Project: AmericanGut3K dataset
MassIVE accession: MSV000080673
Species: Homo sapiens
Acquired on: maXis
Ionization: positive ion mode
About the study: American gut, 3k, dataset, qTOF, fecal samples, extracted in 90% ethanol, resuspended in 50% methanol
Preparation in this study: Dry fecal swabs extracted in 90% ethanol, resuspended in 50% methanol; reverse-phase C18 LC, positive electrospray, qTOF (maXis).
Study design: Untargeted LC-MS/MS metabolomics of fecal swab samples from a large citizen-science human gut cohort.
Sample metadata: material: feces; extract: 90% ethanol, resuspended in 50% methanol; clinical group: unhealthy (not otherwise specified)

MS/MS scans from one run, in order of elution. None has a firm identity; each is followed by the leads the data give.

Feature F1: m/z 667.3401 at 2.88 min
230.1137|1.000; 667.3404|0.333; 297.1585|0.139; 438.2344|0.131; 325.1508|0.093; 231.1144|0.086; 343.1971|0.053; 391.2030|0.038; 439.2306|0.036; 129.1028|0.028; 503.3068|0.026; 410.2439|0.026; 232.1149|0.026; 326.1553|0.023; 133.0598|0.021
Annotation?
Tentative composition C29H47N8O10+.

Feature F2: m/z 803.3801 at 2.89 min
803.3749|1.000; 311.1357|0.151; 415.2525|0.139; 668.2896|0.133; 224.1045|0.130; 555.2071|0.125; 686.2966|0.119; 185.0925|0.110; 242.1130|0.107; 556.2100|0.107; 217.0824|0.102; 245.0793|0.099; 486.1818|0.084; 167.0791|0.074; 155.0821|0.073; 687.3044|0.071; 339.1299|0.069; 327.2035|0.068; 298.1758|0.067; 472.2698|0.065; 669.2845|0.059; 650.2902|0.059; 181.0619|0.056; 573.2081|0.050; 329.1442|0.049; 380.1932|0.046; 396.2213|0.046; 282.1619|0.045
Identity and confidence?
Tentative composition C32H60N8NaO10S2+. This ion alone may not settle the call.
Assigned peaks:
803.3749: C32H60N8NaO10S2+ (precursor)
155.0821: C7H11N2O2+

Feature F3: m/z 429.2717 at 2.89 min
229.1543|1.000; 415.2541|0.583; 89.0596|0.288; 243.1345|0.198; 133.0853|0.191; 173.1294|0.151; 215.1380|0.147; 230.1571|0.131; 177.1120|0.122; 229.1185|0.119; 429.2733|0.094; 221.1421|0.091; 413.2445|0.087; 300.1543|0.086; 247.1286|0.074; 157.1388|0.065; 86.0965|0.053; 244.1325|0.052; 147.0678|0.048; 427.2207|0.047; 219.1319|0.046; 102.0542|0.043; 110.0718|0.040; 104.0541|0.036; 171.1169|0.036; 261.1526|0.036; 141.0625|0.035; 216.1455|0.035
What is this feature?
Fragments with one fitting formula: 89.0596 C4H9O2+, 86.0965 C5H12N+. Often a marker: 89.0596 (polyethylene glycol unit); isomers are possible.

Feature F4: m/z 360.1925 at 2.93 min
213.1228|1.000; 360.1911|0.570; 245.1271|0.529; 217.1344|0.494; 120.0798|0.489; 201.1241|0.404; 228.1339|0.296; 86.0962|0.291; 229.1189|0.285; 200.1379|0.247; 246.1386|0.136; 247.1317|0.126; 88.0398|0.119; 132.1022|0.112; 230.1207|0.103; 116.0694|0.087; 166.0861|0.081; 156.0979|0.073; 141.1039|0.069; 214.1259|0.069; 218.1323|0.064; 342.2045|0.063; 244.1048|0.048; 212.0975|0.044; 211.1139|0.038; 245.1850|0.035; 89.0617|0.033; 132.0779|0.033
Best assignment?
[M+H]+ of C19H25N3O4; probably Phe-Pro-Pro, NC(Cc1ccccc1)C(=O)N1CCCC1C(=O)N1CCCC1C(=O)O or a near isomer.
Assigned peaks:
360.1911: C19H26N3O4+ (precursor)
229.1189: C10H17N2O4+
228.1339: C10H18N3O3+
217.1344: C13H17N2O+
213.1228: C10H17N2O3+
201.1241: C9H17N2O3+
166.0861: C9H12NO2+
132.1022: C6H14NO2+
88.0398: C3H6NO2+
86.0962: C5H12N+
Ranked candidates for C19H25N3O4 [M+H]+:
Phe-Pro-Pro, NC(Cc1ccccc1)C(=O)N1CCCC1C(=O)N1CCCC1C(=O)O: 73%
something else: 27%

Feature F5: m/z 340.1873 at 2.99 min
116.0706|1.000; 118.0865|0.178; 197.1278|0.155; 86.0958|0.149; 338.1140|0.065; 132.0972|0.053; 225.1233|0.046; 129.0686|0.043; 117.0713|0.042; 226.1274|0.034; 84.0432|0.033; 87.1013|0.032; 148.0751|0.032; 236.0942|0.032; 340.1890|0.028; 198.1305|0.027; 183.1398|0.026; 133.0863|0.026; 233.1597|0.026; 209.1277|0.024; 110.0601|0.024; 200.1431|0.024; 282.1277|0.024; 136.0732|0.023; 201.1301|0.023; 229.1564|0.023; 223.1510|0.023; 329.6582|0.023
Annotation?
Likely formula C16H25N3O5 ([M+H]+, ion C16H26N3O5+).
Assigned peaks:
340.1890: C16H26N3O5+ (precursor)
225.1233: C11H17N2O3+
197.1278: C10H17N2O2+
118.0865: C5H12NO2+
116.0706: C5H10NO2+
86.0958: C5H12N+
Ranked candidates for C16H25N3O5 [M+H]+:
CCC(C)C(NC(=O)C1CCC(=O)N1)C(=O)N1CCCC1C(=O)O: 19%
CC(C)CC(NC(=O)C1CCC(=O)N1)C(=O)N1CCCC1C(=O)O: 15%
C=CC(=O)NCC(=O)NC(C(=O)N1CCCC1C(=O)O)C(C)CC (in silico): 4%
CC=C(NC=O)C(=O)NC(CC(C)C)C(=O)N1CCCC1C(=O)O (in silico): 3%
something else: 59%

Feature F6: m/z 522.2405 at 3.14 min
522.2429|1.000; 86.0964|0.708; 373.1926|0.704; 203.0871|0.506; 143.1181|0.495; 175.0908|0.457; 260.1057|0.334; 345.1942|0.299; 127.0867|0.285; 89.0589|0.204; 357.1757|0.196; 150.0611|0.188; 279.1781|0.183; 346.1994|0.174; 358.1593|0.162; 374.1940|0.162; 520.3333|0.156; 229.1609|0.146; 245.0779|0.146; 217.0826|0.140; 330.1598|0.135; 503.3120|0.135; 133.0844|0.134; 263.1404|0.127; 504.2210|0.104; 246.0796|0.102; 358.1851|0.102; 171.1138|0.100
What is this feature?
Fragments with one fitting formula: 89.0589 C4H9O2+, 86.0964 C5H12N+. Often a marker: 89.0589 (polyethylene glycol unit), 86.0964 (leucine or isoleucine immonium); isomers are possible.

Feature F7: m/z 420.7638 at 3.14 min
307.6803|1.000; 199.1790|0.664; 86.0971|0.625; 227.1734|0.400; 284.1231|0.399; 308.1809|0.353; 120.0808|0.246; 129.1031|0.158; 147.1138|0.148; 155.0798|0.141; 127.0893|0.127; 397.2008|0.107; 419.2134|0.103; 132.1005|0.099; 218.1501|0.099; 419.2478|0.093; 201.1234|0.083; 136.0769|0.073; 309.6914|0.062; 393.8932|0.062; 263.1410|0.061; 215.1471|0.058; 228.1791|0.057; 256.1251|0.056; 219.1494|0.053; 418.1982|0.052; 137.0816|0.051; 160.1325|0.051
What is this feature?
Fragments with one fitting formula: 129.1031 C6H13N2O+, 120.0808 C8H10N+, 86.0971 C5H12N+. Often a marker: 120.0808 (phenylalanine immonium), 86.0971 (leucine or isoleucine immonium); isomers are possible.

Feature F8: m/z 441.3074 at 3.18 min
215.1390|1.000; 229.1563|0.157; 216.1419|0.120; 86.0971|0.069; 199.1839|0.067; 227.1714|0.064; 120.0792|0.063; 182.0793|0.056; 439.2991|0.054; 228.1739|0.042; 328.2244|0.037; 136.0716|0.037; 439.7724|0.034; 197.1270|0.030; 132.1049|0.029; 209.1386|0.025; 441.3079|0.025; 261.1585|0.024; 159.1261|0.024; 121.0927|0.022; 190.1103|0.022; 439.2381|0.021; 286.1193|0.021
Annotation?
Tentative composition C22H41N4O5+.
Assigned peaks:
441.3079: C22H41N4O5+ (precursor)
229.1563: C11H21N2O3+
228.1739: C16H22N+
215.1390: C10H19N2O3+
86.0971: C5H12N+

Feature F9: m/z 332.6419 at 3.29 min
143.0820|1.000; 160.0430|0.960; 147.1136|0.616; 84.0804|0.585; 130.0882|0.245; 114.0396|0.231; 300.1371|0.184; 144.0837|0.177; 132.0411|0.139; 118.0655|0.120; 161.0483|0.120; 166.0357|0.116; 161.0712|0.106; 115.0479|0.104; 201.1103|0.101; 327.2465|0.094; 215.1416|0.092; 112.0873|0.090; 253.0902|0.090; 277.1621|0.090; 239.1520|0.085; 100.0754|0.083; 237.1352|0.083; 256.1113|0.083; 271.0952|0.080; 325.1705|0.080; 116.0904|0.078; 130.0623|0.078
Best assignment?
Fragments with one fitting formula: 118.0655 C8H8N+, 84.0804 C5H10N+. Often a marker: 84.0804 (lysine or pipecolate immonium); isomers are possible.

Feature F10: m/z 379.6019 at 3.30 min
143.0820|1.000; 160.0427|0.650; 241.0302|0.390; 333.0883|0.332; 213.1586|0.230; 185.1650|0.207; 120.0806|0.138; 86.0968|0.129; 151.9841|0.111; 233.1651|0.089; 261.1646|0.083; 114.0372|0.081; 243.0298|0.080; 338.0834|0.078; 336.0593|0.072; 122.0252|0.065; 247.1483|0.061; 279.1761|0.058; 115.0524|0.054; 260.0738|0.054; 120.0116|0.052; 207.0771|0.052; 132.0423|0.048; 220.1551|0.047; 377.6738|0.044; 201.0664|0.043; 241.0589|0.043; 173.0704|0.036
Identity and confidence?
Fragments with one fitting formula: 120.0806 C8H10N+, 86.0968 C5H12N+.

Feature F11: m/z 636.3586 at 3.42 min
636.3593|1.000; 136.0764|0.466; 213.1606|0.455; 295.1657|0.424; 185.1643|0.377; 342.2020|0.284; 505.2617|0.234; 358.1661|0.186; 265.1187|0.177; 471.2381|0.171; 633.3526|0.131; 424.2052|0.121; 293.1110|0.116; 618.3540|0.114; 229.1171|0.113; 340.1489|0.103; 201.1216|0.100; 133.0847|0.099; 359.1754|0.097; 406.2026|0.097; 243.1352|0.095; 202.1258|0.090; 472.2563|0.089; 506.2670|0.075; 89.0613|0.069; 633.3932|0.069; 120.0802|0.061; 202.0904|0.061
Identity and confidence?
Likely formula C31H49N5O9 ([M+H]+, ion C31H50N5O9+).
Assigned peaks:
636.3593: C31H50N5O9+ (precursor)
618.3540: C31H48N5O8+ (H2O lost)
471.2381: C27H35O7+
424.2052: C15H30N5O9+
359.1754: C11H27N4O9+
358.1661: C20H24NO5+
342.2020: C16H28N3O5+
340.1489: C15H22N3O6+
295.1657: C15H23N2O4+
265.1187: C13H17N2O4+
243.1352: C11H19N2O4+
213.1606: C11H21N2O2+
185.1643: C10H21N2O+
136.0764: C8H10NO+
120.0802: C8H10N+
Ranked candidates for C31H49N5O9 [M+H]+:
CCC(C)C(NC(=O)C(Cc1ccc(O)cc1)NC(=O)C(N)CC(=O)O)C(=O)NC(C(=O)NC(CC(C)C)C(=O)O)C(C)CC: 9%
CC(C)CC(N)C(=O)NC(C(=O)NC(CCC(=O)O)C(=O)NC(Cc1ccc(O)cc1)C(=O)NC(CC(C)C)C(=O)O)C(C)C (in silico): 5%
CCC(C)C(NC(=O)C(CCC(=O)O)NC(=O)C(N)C(C)C)C(=O)NC(CC(C)C)C(=O)NC(Cc1ccc(O)cc1)C(=O)O: 4%
something else: 82%

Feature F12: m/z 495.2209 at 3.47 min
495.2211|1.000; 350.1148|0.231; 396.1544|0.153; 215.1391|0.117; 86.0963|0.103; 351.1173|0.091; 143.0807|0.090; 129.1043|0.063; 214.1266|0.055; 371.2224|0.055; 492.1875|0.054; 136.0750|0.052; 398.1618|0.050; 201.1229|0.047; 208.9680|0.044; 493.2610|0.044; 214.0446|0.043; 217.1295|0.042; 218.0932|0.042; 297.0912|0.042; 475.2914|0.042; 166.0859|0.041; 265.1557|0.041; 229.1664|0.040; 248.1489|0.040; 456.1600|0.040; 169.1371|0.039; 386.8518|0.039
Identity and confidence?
Likely formula C24H32N4O6 ([M+Na]+, ion C24H32N4NaO6+). This ion alone may not settle the call.
Assigned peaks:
495.2211: C24H32N4NaO6+ (precursor)
297.0912: C21H13O2+
248.1489: C11H22NO5+
217.1295: C8H17N4O3+
215.1391: C10H19N2O3+
214.0446: C5H9N3NaO5+
208.9680: C4N3NaO6+•
201.1229: C9H17N2O3+
166.0859: C9H12NO2+
143.0807: C6H11N2O2+
136.0750: C8H10NO+
86.0963: C5H12N+

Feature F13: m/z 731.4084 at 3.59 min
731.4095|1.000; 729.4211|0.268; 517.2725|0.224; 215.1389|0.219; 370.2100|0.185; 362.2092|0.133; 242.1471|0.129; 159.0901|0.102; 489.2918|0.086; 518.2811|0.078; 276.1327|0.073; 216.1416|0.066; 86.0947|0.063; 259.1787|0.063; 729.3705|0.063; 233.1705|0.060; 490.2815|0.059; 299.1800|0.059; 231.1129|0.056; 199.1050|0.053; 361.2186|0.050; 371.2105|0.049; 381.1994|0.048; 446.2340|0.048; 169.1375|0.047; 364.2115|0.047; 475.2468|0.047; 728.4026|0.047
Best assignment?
Likely formula C35H54N8O9 ([M+H]+, ion C35H55N8O9+). This scan alone may not settle the call.
Assigned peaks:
731.4095: C35H55N8O9+ (precursor)
518.2811: C22H40N5O9+
517.2725: C20H37N8O8+
370.2100: C16H28N5O5+
242.1471: C6H20N5O5+
231.1129: C13H15N2O2+
215.1389: C10H19N2O3+

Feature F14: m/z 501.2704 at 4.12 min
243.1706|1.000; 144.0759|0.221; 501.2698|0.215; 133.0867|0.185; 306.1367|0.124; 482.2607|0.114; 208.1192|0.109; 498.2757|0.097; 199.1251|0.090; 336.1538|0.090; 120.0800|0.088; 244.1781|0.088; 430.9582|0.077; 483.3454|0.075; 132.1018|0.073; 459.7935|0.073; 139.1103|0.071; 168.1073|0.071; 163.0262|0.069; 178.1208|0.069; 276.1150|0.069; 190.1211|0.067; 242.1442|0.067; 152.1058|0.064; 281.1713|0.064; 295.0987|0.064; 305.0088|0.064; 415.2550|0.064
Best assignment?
Fragments with one fitting formula: 144.0759 C5H10N3O2+, 133.0867 C6H13O3+. Often a marker: 133.0867 (polyethylene glycol unit); isomers are possible.

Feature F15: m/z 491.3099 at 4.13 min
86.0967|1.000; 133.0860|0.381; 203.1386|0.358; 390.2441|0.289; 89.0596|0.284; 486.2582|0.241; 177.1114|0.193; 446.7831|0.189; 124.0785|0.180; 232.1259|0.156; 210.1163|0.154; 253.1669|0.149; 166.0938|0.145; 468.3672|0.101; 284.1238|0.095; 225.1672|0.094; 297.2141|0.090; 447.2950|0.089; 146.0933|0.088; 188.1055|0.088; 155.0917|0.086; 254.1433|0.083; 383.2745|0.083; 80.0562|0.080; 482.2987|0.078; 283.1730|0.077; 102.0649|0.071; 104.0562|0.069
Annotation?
Fragments with one fitting formula: 89.0596 C4H9O2+, 86.0967 C5H12N+. Often a marker: 89.0596 (polyethylene glycol unit), 86.0967 (leucine or isoleucine immonium); isomers are possible.

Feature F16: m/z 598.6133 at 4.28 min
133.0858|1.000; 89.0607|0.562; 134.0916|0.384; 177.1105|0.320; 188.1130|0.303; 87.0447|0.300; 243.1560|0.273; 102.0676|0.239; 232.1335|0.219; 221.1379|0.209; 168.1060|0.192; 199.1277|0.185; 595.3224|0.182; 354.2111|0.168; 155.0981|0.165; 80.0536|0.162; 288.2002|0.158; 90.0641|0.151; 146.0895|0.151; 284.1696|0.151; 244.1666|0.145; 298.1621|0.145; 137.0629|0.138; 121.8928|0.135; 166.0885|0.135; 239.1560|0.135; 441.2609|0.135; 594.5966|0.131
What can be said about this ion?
Fragments with one fitting formula: 89.0607 C4H9O2+, 87.0447 C4H7O2+. Often a marker: 89.0607 (polyethylene glycol unit); isomers are possible.

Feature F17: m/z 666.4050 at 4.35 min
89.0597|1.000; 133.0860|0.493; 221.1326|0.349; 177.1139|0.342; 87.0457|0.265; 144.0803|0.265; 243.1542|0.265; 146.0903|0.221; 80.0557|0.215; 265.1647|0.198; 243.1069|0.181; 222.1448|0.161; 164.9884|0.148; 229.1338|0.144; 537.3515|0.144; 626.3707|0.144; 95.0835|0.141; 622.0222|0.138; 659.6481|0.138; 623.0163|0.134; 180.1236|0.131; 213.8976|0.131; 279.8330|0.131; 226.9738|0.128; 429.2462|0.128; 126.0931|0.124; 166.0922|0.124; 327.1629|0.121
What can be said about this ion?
Tentative composition C32H60NO13+.

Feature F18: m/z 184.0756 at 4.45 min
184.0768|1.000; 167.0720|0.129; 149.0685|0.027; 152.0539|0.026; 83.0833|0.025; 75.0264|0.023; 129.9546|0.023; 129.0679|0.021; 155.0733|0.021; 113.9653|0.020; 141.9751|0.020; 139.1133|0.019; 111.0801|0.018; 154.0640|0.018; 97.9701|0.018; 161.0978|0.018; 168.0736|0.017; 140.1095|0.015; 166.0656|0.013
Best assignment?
Likely formula C12H9NO ([M+H]+, ion C12H10NO+).

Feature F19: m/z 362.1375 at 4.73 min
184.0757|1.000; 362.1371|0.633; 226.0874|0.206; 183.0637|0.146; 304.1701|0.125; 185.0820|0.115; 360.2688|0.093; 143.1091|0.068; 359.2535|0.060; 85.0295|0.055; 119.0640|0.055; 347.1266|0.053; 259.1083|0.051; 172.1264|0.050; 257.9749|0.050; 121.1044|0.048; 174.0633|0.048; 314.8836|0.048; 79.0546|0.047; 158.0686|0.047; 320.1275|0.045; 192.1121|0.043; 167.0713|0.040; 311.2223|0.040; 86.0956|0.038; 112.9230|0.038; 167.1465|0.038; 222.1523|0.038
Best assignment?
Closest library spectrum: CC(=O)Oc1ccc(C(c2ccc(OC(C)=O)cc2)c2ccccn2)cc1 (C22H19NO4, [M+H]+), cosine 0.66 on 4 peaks; too weak to name it. Fragments with one fitting formula: 85.0295 C4H5O2+.
